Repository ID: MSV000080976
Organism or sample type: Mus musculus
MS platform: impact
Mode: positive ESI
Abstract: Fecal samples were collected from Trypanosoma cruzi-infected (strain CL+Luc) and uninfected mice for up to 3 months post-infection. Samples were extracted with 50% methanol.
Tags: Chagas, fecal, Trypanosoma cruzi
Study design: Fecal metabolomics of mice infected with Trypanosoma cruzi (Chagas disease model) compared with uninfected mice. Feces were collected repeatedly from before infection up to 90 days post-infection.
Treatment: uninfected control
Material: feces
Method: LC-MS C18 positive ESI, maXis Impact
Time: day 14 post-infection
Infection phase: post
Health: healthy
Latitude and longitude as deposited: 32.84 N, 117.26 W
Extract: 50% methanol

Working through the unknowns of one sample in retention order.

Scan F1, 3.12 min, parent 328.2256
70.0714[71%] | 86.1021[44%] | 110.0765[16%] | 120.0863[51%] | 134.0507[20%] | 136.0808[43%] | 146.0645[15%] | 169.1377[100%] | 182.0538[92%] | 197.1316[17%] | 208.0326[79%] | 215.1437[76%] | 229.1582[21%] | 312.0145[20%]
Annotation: The ion is C16H30N3O4+. A better scan would help confirm this. Much of the strong signal is not assigned to this ion.

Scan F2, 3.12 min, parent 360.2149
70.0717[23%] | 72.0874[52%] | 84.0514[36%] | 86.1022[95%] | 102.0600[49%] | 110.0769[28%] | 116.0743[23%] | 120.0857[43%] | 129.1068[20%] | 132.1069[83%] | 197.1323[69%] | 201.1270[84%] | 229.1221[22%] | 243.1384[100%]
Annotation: C16H30N3O6+; most likely C16H29N3O6 as [M+H]+. No structure assigned. Much of the strong signal is not assigned to this ion.

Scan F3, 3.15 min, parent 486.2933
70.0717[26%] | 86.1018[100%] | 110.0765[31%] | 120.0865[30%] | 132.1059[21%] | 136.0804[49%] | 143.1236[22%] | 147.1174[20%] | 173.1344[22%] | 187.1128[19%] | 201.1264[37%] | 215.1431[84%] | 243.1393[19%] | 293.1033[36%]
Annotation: The ion is C22H40N5O7+. A better scan would help confirm this.

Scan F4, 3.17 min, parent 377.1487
70.0711[7%] | 72.0879[8%] | 86.1026[13%] | 110.0761[10%] | 120.0854[27%] | 129.1068[10%] | 159.0965[7%] | 166.0911[11%] | 172.0897[15%] | 200.0794[6%] | 216.0814[10%] <C16H10N+> | 243.0912[100%] | 244.0913[10%] | 377.1475[30%] <C17H21N4O6+ precursor>
Annotation: [M+H]+ of C17H20N4O6; best candidate, uncertain: Riboflavin, Cc1cc2nc3c(=O)[nH]c(=O)nc-3n(CC(O)C(O)C(O)CO)c2cc1C. Likely class: Pteridines and derivatives. A better scan would help confirm this. (p = 0.51).
Structure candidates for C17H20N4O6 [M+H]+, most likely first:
  Riboflavin, Cc1cc2nc3c(=O)[nH]c(=O)nc-3n(CC(O)C(O)C(O)CO)c2cc1C: 51%
  Cc1ccc2c(nc3c(=O)[nH]c(=O)nc-3n2CC(O)C(O)C(O)CO)c1C: 8%
  not listed: 41%

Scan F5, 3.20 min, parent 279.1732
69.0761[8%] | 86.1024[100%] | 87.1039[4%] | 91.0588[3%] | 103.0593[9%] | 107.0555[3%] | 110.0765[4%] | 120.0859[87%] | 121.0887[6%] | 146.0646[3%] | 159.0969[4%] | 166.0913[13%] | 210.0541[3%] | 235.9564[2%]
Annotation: Tentative composition C15H23N2O3+. A better scan would help confirm this. Much of the strong signal is not assigned to this ion.

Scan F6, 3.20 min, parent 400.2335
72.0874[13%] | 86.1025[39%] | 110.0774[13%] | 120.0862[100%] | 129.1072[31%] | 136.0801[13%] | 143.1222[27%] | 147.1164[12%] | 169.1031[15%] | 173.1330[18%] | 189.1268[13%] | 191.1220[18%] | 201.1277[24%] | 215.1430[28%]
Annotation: Small ions: 169.1031 C13H13+.

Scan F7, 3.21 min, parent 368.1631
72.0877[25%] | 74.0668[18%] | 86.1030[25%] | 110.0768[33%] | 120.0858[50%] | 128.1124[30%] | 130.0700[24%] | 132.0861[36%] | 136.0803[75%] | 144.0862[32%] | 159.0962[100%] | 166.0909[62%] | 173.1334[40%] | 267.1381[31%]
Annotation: Tentative composition C20H22N3O4+. Much of the strong signal is not assigned to this ion.

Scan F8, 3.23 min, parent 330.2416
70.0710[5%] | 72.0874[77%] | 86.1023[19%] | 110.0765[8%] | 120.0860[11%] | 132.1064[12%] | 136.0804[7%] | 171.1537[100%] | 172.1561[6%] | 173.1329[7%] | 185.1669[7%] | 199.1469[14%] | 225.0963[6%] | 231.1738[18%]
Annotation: Tentative composition C16H32N3O4+. Much of the strong signal is not assigned to this ion.

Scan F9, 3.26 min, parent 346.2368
74.0660[7%] | 84.0503[3%] | 84.0860[3%] | 86.1021[34%] | 101.0772[9%] | 110.0758[6%] | 120.0863[4%] | 126.1331[4%] | 136.0820[3%] | 142.1276[17%] | 143.1250[10%] | 187.1487[100%] <C14H19+> | 188.1516[9%] | 287.0182[3%]
Annotation: C16H32N3O5+; most likely C16H31N3O5 as [M+H]+. No structure assigned. A better scan would help confirm this. (p = 0.71)

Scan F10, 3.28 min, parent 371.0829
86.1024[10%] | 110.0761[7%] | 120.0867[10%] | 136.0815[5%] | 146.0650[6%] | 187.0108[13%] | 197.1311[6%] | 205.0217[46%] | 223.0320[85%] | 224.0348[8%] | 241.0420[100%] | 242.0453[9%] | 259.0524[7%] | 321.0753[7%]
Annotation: Reads as metal adduct ion. A better scan would help confirm this. (p = 0.68)

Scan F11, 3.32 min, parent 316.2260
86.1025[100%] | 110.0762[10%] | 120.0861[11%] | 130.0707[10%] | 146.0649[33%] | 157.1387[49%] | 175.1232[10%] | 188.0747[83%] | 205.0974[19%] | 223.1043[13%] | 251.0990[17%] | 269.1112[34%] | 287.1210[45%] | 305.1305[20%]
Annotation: Tentative composition C15H30N3O4+. A better scan would help confirm this. Much of the strong signal is not assigned to this ion.

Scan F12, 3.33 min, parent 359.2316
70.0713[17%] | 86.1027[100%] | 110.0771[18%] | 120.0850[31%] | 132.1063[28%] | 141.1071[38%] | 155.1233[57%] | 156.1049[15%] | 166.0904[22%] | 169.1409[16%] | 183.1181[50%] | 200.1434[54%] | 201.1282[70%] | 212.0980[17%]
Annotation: Tentative composition C16H31N4O5+. A better scan would help confirm this. Much of the strong signal is not assigned to this ion.

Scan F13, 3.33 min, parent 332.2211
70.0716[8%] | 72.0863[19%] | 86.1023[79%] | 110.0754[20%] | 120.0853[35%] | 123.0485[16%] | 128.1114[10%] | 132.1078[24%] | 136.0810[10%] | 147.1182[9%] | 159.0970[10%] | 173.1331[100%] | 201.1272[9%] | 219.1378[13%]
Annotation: Tentative composition C15H30N3O5+. Much of the strong signal is not assigned to this ion.

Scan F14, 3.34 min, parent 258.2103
81.0763[7%] | 84.0876[10%] | 95.0900[8%] | 110.0765[10%] | 119.0900[13%] | 120.0869[11%] | 123.1209[7%] | 130.0719[7%] | 222.1896[37%] | 234.9544[19%] | 239.0611[14%] | 240.1995[100%] <C14H26NO2+ loss of H2O> | 241.2034[8%] | 258.2108[40%] <C14H28NO3+ precursor>
Annotation: Tentative composition C14H28NO3+. A better scan would help confirm this. (p = 0.74).
Structure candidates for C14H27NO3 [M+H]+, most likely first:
  CC1NC(CCCCCCCC(=O)O)CCC1O: 13%
  not listed: 87%

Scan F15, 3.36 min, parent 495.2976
155.1229[18%] | 225.0945[8%] <C15H13O2+> | 229.1582[18%] | 229.2070[10%] | 237.1282[8%] <C17H17O+> | 251.0735[8%] <C16H11O3+> | 265.0908[32%] | 421.2144[10%] <C25H29N2O4+ loss of C3H10N2> | 452.2569[8%] <C26H34N3O4+ loss of C2H5N> | 466.2734[27%] <C27H36N3O4+ loss of CH3N> | 467.2762[10%] | 478.2735[12%] <C28H36N3O4+ loss of NH3> | 493.2834[46%] | 495.2987[100%] <C28H39N4O4+ precursor>
Annotation: C28H39N4O4+; most likely C28H38N4O4 as [M+H]+. No structure assigned. A better scan would help confirm this. (p = 0.84).
Structure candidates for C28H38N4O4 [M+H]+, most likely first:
  O=C1CC2NCCCNCCCCN(CCCN1)C(=O)CCc1ccc(O)c(c1)Oc1ccc2cc1 (in silico): 11%
  O=C1CC2NCCCNCCCCN(CCCN1)C(=O)C(Cc1ccc(O)cc1)c1cc2ccc1O (in silico): 3%
  not listed: 86%
